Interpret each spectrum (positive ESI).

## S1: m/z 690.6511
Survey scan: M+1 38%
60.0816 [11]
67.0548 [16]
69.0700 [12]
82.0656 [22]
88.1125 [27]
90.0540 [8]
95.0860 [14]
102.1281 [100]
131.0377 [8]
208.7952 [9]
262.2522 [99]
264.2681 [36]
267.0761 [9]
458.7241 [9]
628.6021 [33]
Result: Small ions: 102.1281 C6H16N+, 95.0860 C7H11+, 88.1125 C5H14N+, 82.0656 C5H8N+, 69.0700 C5H9+, 67.0548 C5H7+, 60.0816 C3H10N+. Candidate ion formulas, none certain: C43H84N3O3+ (88% of fragment height). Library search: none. It comes off at 13.7 min. CE 40.

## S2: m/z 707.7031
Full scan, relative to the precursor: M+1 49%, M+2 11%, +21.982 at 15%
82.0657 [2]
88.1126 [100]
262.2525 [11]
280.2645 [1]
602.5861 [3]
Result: Small ions: 88.1126 C5H14N+. Candidate ion formulas, none certain: C45H91N2O3+ (90% of fragment height). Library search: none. It comes off at 13.7 min. CE 40.

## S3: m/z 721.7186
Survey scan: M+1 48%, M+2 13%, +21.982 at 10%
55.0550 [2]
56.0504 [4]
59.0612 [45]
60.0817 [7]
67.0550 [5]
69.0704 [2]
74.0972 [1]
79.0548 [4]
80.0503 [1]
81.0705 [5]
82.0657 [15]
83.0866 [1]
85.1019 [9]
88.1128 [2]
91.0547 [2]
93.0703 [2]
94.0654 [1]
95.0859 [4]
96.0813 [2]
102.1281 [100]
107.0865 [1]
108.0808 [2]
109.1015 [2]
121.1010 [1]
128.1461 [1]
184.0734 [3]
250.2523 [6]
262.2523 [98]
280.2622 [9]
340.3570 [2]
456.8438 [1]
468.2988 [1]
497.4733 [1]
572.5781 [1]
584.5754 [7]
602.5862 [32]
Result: Small ions: 102.1281 C6H16N+, 85.1019 C6H13+, 82.0657 C5H8N+, 60.0817 C3H10N+, 59.0612 C2H7N2+. Candidate ion formulas, none certain: C46H93N2O3+ (81% of fragment height). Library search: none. It comes off at 13.7 min. CE 40.

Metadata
Sample origin: Mus musculus
Mass spectrometer: Thermo Q Exactive Plus Orbitrap
Treatment: sham surgery (control)
Genotype: Fgf21 floxed control (wild type)
Material: heart
Method: positive ion mode, reversed phase C18
Time: 2 weeks post-surgery
Run details: surgery: Sham
Title: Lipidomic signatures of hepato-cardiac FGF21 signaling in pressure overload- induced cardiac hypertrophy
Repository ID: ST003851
